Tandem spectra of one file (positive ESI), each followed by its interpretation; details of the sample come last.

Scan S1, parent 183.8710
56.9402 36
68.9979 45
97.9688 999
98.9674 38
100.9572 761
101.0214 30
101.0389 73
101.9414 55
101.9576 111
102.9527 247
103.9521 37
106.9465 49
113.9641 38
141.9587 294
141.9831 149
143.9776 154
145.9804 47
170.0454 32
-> Reads as inorganic or metal-containing ion. RT 530 s.

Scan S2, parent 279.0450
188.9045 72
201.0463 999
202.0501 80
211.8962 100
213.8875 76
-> Formula candidates: C12H11N2O4S+, score 0.11. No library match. RT 532 s.

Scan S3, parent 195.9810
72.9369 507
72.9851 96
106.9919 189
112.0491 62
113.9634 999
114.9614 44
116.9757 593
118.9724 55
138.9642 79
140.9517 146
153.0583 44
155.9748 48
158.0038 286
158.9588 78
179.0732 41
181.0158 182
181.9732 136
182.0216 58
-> Reads as inorganic or metal-containing ion. RT 539 s.

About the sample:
Source: Lecanicillium psalliotae
Mass spectrometer: Xevo TQ MS
Sample metadata: medium: brown rice; strain: H35
Dataset: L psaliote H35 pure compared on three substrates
Keywords: Hyperparasite fungi
Repository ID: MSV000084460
